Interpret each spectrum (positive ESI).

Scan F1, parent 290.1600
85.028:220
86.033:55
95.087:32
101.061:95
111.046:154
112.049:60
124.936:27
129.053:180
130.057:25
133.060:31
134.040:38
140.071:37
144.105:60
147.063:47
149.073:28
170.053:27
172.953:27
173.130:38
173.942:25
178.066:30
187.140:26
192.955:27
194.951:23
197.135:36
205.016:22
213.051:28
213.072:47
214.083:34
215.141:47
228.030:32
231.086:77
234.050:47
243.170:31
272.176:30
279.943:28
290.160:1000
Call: Ion C13H24NO6+, likely [M+H]+ of C13H23NO6; structure open. RT = 0.5 min

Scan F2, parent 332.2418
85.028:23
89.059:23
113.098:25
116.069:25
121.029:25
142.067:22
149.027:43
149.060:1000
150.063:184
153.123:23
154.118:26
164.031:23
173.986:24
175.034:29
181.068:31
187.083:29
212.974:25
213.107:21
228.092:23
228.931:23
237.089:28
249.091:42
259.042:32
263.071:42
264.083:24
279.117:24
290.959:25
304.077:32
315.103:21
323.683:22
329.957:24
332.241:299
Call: Candidate ion formulas, none certain: C17H34NO5+ 0.11. RT = 3.0 min

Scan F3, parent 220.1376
83.047:35
83.086:35
95.061:39
97.102:119 <C7H13+>
99.084:49
119.086:46 <C9H11+>
125.095:367
129.073:35
136.928:37
137.110:32
143.072:26
143.102:66
151.913:45
154.940:28
156.015:48
156.989:32
159.116:37
173.016:49
177.970:28
179.107:37
180.110:29
196.977:68
198.087:35
203.110:1000 <C10H19O2S+ (NH3 lost)>
204.109:43
205.062:43
205.118:40
209.063:29
213.939:25
215.015:54
218.210:32
220.134:112 <C10H22NO2S+ (precursor)>
Call: Tentative composition C10H22NO2S+. A better scan would help confirm this. Estimated probability 0.68. RT = 3.0 min

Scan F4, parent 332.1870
95.050:50 <C6H7O+>
95.084:38
106.033:54
123.062:61
123.116:63 <C9H15+>
128.060:46
129.068:44
149.025:65
149.059:1000 <C9H9O2+>
149.135:34
150.067:157
151.073:57
172.070:61
173.012:44
173.133:174 <C13H17+>
174.068:40
180.026:54
201.022:46
201.124:38
202.982:46
207.098:57
219.137:52 <C14H19O2+>
221.065:38
224.926:44
237.150:71 <C14H21O3+ (C5H5NO lost)>
242.917:33
249.071:40
251.091:34
253.100:31
255.149:46
259.993:36
260.099:46
273.086:46
315.163:185
317.111:42
330.230:84
Call: Tentative composition C19H26NO4+. Estimated probability 0.80. RT = 3.5 min

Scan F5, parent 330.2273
85.028:27
98.059:27
105.034:42 <C7H5O+>
127.114:39
131.088:29
143.112:48
149.060:1000 <C9H9O2+>
153.008:27
153.094:29
162.043:37
171.013:29
197.022:48
201.039:34
245.901:31
246.988:40
256.964:43
268.127:42
271.036:34
271.160:43
277.181:42 <C17H25O3+ (2 H2O + NH3 lost)>
285.964:55
292.205:32
297.012:39
300.018:43
303.032:27
303.097:26
313.222:40
313.251:31
316.056:26
321.119:31
328.221:40
330.232:195
Call: Tentative composition C17H32NO5+. Estimated probability 0.53. RT = 3.8 min

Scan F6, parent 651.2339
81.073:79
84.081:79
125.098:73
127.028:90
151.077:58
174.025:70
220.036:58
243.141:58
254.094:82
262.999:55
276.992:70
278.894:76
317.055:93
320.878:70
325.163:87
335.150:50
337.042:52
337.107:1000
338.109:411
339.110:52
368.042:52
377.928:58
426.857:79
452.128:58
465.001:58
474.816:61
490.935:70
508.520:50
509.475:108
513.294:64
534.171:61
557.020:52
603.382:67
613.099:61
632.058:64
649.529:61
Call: Small ions: 151.077 C9H11O2+, 84.081 C5H10N+. RT = 5.9 min

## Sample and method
Source: Homo sapiens
MS platform: impact
Study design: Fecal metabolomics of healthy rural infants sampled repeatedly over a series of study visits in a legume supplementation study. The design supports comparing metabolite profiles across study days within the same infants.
Extract: ethanol-water (9:1)
Method: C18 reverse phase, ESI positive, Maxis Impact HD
Clinical group: healthy
Material: feces
Time: day 24
Project: Malawi Legume Study
MassIVE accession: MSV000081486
